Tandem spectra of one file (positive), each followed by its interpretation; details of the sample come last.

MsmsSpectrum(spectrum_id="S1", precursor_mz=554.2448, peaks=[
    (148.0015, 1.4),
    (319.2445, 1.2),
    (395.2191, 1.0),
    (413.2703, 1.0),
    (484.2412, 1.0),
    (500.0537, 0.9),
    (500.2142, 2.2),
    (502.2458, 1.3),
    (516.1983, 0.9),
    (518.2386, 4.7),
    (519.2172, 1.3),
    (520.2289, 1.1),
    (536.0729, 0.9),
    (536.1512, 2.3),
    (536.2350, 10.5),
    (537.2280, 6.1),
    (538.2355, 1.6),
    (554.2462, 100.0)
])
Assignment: Precursor loses H2O to 536.2350, 3 H2O to 500.2142. Formula candidates: C27H41NO9P+, score 0.09. RT = 259 s

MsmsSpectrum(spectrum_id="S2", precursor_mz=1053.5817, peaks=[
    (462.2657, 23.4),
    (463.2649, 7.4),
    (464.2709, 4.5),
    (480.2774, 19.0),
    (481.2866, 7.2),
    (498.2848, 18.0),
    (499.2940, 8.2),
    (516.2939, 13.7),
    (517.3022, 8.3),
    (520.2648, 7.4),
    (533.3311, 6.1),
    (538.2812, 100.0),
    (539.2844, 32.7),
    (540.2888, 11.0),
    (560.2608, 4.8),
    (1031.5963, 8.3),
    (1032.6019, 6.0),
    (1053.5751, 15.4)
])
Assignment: Ion formula C52H90N2NaO14S2+; adduct and structure open. Much of the strong signal is not assigned to this ion. RT = 259 s

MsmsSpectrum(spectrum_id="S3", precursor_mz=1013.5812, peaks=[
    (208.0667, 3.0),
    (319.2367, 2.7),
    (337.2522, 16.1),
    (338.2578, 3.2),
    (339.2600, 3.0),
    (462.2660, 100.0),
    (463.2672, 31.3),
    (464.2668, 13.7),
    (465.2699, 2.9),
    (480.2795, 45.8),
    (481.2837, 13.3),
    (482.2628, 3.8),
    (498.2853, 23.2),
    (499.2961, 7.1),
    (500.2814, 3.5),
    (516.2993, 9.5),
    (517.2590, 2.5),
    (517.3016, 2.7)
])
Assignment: Best ion formula, uncertain: C52H89N2O13S2+. This ion alone may not settle the call. RT = 261 s

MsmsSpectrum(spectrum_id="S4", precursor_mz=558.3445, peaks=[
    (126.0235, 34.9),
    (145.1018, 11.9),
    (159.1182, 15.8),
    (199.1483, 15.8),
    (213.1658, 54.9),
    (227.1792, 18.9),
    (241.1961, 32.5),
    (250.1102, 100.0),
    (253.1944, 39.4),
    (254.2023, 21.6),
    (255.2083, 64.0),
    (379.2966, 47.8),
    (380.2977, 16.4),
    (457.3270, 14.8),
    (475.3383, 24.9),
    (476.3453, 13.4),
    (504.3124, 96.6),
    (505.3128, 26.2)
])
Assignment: Tentatively CC(CCCC(C)C1CCC2C3C(O)CC4CC(O)CCC4(C)C3CC(O)C12C)C(=O)NCCS(=O)(=O)O or a related isomer (C29H51NO7S, [M+H]+). RT = 290 s.
Possible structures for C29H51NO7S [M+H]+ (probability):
- CC(CCCC(C)C1CCC2C3C(O)CC4CC(O)CCC4(C)C3CC(O)C12C)C(=O)NCCS(=O)(=O)O 0.27
- CC(CCCC(C)C1C(O)CC2C3C(O)CC4CC(O)CCC4(C)C3CCC21C)C(=O)NCCS(=O)(=O)O (in silico) 0.06
- CC(CCCC(C)C1CCC2C3C(O)CC4CC(O)CC(O)C4(C)C3CCC12C)C(=O)NCCS(=O)(=O)O 0.05
- not listed 0.62
Peak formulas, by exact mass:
- 126.0235: C2H8NO3S+
- 145.1018: C11H13+
- 199.1483: C15H19+
- 227.1792: C17H23+
- 250.1102: C10H20NO4S+
- 253.1944: C19H25+
- 255.2083: C19H27+
- 379.2966: C27H39O+
- 457.3270: C29H45O4+
- 475.3383: C29H47O5+ (H5NO2S lost)
- 476.3453: C25H50NO5S+ (C4H2O2 lost)
- 504.3124: C29H46NO4S+ (3 H2O lost)

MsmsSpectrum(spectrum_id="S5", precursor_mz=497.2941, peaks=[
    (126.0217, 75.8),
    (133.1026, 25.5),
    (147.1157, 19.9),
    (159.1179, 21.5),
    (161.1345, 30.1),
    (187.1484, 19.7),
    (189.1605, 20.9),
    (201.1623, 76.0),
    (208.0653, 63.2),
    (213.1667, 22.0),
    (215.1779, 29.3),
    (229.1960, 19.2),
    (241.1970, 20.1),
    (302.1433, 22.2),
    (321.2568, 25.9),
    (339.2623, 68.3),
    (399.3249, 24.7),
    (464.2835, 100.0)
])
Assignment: Ion C27H45O6S+, likely [M+H-2H2O]+ of C27H48O8S; structure open. Likely class: Steroids and steroid derivatives. A better scan would help confirm this. RT = 291 s.
Peak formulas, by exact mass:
- 147.1157: C11H15+
- 159.1179: C12H15+
- 161.1345: C9H21S+
- 187.1484: C14H19+
- 201.1623: C15H21+
- 213.1667: C13H25S+
- 215.1779: C16H23+
- 399.3249: C27H43O2+ (H2O4S lost)

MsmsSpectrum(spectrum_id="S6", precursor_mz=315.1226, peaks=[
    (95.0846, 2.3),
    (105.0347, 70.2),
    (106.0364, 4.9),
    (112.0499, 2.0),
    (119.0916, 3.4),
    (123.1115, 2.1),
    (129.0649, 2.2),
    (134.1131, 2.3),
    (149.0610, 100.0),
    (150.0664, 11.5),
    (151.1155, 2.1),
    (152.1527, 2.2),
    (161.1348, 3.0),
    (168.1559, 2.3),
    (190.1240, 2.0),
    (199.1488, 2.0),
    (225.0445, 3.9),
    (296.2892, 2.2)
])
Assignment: [M+H]+ of C18H18O5; best candidate, uncertain: Diethylene glycol dibenzoate, O=C(OCCOCCOC(=O)c1ccccc1)c1ccccc1. RT = 335 s.
Possible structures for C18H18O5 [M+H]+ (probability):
- Diethylene glycol dibenzoate, O=C(OCCOCCOC(=O)c1ccccc1)c1ccccc1 0.62
- not listed 0.38
Peak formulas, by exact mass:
- 105.0347: C7H5O+
- 149.0610: C9H9O2+

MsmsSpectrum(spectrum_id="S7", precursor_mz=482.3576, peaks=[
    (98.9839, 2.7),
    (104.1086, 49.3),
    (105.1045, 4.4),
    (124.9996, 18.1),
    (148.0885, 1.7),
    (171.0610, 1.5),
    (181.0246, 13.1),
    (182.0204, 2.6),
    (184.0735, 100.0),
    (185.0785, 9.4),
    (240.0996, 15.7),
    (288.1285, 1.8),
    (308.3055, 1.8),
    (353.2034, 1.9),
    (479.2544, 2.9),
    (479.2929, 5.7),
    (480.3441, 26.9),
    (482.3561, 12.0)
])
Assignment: Likely the lipid LPC O-16:0 (C24H52NO6P, [M+H]+). RT = 366 s.
Peak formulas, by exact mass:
- 104.1086: C5H14NO+
- 124.9996: C2H6O4P+
- 181.0246: C5H10O5P+
- 482.3561: C24H53NO6P+ (precursor)

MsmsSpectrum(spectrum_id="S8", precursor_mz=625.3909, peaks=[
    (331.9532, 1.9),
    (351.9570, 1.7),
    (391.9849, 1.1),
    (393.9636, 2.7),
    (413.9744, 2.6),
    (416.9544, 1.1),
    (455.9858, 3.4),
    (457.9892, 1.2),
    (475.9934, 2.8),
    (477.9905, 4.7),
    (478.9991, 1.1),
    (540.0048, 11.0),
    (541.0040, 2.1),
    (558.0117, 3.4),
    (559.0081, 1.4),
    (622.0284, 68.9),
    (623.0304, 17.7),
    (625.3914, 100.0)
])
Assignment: Best ion formula, uncertain: C32H58NaO10+. This ion alone may not settle the call. RT = 374 s

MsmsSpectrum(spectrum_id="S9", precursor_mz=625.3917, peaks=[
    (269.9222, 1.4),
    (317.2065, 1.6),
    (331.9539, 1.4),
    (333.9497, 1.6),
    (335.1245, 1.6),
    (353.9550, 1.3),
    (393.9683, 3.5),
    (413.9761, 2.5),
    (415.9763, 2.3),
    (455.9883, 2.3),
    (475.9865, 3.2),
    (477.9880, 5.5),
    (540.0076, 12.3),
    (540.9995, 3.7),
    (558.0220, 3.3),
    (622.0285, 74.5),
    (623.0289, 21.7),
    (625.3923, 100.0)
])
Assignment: Best ion formula, uncertain: C32H58NaO10+. This ion alone may not settle the call. Much of the strong signal is not assigned to this ion. RT = 376 s

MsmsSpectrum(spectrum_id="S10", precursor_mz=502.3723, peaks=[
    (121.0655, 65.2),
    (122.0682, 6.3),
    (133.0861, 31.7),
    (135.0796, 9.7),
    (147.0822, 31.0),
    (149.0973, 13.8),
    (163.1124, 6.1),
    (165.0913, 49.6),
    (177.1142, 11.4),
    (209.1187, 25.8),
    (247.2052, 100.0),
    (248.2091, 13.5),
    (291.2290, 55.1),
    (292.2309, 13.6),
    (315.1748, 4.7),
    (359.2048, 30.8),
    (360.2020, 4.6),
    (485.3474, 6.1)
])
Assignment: Tentatively CCCCCCCCCc1ccc(OCCOCCOCCOCCOCCOCCO)cc1 or a related isomer (C27H48O7, [M+NH4]+). Likely class: Benzene and substituted derivatives. RT = 392 s.
Possible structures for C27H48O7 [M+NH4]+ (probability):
- CCCCCCCCCc1ccc(OCCOCCOCCOCCOCCOCCO)cc1 0.37
- CCCCCCC(C)(C)c1ccc(OCCOCCOCCOCCOCCOCCO)cc1 0.29
- CCC(C)CCC(CC)c1ccc(OCCOCCOCCOCCOCCOCCO)cc1 0.04
- not listed 0.30
Peak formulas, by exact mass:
- 121.0655: C8H9O+
- 135.0796: C9H11O+
- 149.0973: C10H13O+
- 163.1124: C11H15O+
- 165.0913: C10H13O2+
- 209.1187: C12H17O3+
- 247.2052: C17H27O+
- 359.2048: C18H31O7+
- 360.2020: C17H30NO7+
- 485.3474: C27H49O7+ (NH3 lost)

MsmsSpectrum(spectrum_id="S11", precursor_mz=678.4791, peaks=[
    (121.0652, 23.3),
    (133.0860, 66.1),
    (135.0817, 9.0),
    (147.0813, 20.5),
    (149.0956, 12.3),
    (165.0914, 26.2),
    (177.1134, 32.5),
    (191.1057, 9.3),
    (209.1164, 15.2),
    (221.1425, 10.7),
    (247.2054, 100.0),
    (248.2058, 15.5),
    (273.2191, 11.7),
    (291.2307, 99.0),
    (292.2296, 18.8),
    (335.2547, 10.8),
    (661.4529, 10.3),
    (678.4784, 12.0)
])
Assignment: Tentatively CCCCCCCCCc1ccc(OCCOCCOCCOCCOCCOCCOCCOCCOCCOCCO)cc1 or a related isomer (C35H64O11, [M+NH4]+). RT = 393 s.
Possible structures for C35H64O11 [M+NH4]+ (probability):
- CCCCCCCCCc1ccc(OCCOCCOCCOCCOCCOCCOCCOCCOCCOCCO)cc1 0.27
- CCCCCCC(C)(C)c1ccc(OCCOCCOCCOCCOCCOCCOCCOCCOCCOCCO)cc1 0.16
- CC(C)CC(C)CC(C)c1ccc(OCCOCCOCCOCCOCCOCCOCCOCCOCCOCCO)cc1 0.04
- not listed 0.53
Peak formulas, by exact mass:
- 121.0652: C8H9O+
- 133.0860: C6H13O3+
- 135.0817: C9H11O+
- 147.0813: C10H11O+
- 149.0956: C10H13O+
- 165.0914: C10H13O2+
- 177.1134: C8H17O4+
- 191.1057: C12H15O2+
- 209.1164: C12H17O3+
- 247.2054: C17H27O+
- 273.2191: C19H29O+
- 291.2307: C19H31O2+
- 292.2296: C18H30NO2+
- 335.2547: C21H35O3+
- 661.4529: C35H65O11+ (NH3 lost)
- 678.4784: C35H68NO11+ (precursor)

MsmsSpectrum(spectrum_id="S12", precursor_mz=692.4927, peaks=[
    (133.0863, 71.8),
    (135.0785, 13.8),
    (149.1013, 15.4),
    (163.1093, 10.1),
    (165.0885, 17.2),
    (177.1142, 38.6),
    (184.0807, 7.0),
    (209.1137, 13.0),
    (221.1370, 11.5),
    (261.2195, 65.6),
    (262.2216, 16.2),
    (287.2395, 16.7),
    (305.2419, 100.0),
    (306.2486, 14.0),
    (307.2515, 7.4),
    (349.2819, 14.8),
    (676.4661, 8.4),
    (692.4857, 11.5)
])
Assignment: Ion formula C36H70NO11+; adduct and structure open. RT = 404 s.
Peak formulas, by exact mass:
- 133.0863: C6H13O3+
- 135.0785: C9H11O+
- 184.0807: C5H14NO6+
- 221.1370: C10H21O5+
- 261.2195: C18H29O+
- 287.2395: C20H31O+
- 676.4661: C35H66NO11+ (CH4 lost)
- 692.4857: C36H70NO11+ (precursor)

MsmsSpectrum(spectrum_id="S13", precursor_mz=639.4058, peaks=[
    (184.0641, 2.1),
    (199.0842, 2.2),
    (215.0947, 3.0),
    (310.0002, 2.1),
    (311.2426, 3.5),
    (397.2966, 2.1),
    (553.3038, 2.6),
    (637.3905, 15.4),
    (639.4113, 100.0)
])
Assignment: Best ion formula, uncertain: C33H60NaO10+. This ion alone may not settle the call. RT = 416 s

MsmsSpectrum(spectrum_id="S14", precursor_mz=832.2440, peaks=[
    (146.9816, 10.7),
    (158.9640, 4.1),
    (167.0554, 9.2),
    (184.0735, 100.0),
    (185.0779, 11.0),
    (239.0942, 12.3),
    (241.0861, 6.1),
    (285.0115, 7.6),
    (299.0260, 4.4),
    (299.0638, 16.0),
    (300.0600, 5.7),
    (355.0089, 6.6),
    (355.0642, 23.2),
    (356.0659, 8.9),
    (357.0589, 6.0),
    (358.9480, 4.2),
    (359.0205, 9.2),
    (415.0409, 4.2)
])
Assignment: Likely siloxane background ion. RT = 474 s

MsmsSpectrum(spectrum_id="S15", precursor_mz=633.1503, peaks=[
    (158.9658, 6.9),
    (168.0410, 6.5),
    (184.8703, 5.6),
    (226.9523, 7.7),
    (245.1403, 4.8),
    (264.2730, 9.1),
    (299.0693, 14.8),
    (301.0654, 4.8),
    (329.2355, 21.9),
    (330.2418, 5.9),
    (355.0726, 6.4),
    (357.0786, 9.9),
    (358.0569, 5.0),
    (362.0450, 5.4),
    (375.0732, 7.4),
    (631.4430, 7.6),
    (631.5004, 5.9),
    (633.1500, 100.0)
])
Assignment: Likely siloxane background ion. A better scan would help confirm this. RT = 484 s

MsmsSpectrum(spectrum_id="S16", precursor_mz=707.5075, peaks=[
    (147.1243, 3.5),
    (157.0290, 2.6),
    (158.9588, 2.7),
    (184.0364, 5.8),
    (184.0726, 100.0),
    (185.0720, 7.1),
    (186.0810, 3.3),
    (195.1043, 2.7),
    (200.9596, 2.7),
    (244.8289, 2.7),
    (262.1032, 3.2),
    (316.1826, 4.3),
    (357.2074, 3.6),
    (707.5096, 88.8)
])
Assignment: A weak lead: SM 35:6;O2, C40H71N2O6P, [M+H]+. RT = 492 s.
Peak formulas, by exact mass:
- 184.0364: C4H11NO5P+
- 184.0726: C5H15NO4P+
- 707.5096: C40H72N2O6P+ (precursor)

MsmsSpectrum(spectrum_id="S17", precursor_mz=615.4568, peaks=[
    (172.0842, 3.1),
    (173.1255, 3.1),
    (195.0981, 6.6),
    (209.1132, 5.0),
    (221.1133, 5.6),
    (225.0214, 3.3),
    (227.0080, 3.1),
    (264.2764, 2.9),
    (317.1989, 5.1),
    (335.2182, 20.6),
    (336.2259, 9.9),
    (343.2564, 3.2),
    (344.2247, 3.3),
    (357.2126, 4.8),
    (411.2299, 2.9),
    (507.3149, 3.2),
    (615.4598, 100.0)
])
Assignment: Ion C36H64NaO6+, likely [M+Na]+ of C36H64O6; structure open. A better scan would help confirm this. RT = 493 s.
Peak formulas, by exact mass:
- 195.0981: C9H16NaO3+
- 209.1132: C10H18NaO3+
- 221.1133: C11H18NaO3+
- 317.1989: C16H29O6+
- 343.2564: C21H36NaO2+
- 615.4598: C36H64NaO6+ (precursor)

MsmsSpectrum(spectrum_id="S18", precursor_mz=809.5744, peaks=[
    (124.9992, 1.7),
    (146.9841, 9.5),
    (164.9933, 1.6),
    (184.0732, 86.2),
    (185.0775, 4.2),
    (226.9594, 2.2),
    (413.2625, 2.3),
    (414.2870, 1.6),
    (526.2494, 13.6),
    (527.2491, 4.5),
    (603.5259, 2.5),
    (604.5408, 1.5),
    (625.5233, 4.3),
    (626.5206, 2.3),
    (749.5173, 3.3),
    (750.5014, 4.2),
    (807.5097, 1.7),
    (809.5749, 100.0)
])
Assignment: Best ion formula, uncertain: C45H82N2O8P+. A better scan would help confirm this. RT = 497 s.
Peak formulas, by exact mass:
- 146.9841: C4H4O4P+
- 184.0732: C5H15NO4P+
- 526.2494: C26H41NO8P+
- 527.2491: C25H40N2O8P+
- 750.5014: C42H73NO8P+ (C3H9N lost)
- 809.5749: C45H82N2O8P+ (precursor)

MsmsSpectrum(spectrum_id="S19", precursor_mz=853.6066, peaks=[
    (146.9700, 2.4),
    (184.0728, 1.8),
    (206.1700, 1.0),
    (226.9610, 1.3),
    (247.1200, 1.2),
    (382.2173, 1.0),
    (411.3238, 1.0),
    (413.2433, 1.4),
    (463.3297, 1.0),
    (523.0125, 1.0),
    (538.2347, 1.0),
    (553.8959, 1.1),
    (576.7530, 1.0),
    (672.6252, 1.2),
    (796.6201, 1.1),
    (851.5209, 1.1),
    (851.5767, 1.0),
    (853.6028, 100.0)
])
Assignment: Best ion formula, uncertain: C47H86N2O9P+. RT = 498 s.
Peak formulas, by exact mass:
- 184.0728: C5H15NO4P+
- 853.6028: C47H86N2O9P+ (precursor)

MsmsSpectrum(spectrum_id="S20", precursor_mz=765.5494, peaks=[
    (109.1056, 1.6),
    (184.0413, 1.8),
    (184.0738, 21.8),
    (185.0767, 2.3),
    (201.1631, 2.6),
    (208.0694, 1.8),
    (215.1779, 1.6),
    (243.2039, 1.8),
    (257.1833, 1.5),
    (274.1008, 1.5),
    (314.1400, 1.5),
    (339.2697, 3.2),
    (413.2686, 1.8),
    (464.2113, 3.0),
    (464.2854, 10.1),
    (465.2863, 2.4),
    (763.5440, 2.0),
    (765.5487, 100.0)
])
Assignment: A weak lead: SM 38:6;O3, C43H77N2O7P, [M+H]+. RT = 498 s.
Peak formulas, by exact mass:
- 201.1631: C15H21+
- 215.1779: C16H23+
- 243.2039: C13H27N2O2+
- 257.1833: C13H25N2O3+
- 314.1400: C18H20NO4+
- 339.2697: C24H35O+

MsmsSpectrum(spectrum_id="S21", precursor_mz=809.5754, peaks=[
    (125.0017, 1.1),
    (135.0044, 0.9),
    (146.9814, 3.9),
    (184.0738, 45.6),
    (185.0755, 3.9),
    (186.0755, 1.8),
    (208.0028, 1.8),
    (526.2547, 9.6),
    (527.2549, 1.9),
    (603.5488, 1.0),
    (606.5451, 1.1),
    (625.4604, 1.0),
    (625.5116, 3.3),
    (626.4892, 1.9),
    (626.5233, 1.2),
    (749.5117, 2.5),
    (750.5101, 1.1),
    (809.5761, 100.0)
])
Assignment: Best ion formula, uncertain: C45H82N2O8P+. A better scan would help confirm this. RT = 499 s.
Peak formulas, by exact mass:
- 526.2547: C26H41NO8P+
- 527.2549: C25H40N2O8P+
- 749.5117: C43H74O8P+ (C2H8N2 lost)
- 809.5761: C45H82N2O8P+ (precursor)

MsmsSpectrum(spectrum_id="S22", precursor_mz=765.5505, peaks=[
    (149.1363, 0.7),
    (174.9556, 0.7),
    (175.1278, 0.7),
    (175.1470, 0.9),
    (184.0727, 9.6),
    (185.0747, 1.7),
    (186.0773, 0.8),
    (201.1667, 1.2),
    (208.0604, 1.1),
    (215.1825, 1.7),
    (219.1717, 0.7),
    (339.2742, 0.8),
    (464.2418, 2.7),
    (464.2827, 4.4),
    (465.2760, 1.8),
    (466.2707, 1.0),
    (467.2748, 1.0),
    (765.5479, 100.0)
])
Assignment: A weak lead: SM 38:6;O3, C43H77N2O7P, [M+H]+. RT = 499 s.
Peak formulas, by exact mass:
- 174.9556: C3N2O5P+
- 175.1470: C13H19+
- 184.0727: C5H15NO4P+
- 208.0604: C10H10NO4+
- 339.2742: C16H40N2O3P+
- 466.2707: C25H41NO5P+
- 765.5479: C43H78N2O7P+ (precursor)

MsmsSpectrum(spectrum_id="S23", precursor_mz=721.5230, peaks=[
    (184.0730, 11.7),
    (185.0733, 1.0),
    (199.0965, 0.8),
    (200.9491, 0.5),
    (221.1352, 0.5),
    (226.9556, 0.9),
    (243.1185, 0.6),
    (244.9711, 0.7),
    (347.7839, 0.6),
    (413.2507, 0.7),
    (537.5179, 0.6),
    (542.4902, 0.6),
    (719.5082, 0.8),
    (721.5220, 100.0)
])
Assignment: A weak lead: SM 36:6;O2, C41H73N2O6P, [M+H]+. RT = 500 s.
Peak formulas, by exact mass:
- 184.0730: C5H15NO4P+
- 243.1185: C19H15+
- 721.5220: C41H74N2O6P+ (precursor)

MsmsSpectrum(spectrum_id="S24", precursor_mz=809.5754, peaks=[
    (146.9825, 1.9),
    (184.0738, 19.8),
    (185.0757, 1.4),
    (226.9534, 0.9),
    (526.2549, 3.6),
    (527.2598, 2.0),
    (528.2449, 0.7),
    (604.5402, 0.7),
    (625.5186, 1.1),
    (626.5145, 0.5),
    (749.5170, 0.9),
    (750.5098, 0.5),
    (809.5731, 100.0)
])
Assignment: Best ion formula, uncertain: C45H82N2O8P+. A better scan would help confirm this. RT = 503 s.
Peak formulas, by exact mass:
- 146.9825: C4H4O4P+
- 526.2549: C26H41NO8P+
- 809.5731: C45H82N2O8P+ (precursor)

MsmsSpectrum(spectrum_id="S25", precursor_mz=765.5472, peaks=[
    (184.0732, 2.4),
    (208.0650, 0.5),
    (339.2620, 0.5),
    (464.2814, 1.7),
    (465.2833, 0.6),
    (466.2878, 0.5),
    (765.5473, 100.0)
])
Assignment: A weak lead: SM 38:6;O3, C43H77N2O7P, [M+H]+. RT = 504 s.
Peak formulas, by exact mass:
- 464.2814: C22H43NO7P+
- 765.5473: C43H78N2O7P+ (precursor)

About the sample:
Source given for the study: animalia
Mass spectrometer: maXis
Preparation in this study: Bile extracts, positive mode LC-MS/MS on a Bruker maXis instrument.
Sample: material: bile; method: positive mode LC-MS/MS, maXis
Study: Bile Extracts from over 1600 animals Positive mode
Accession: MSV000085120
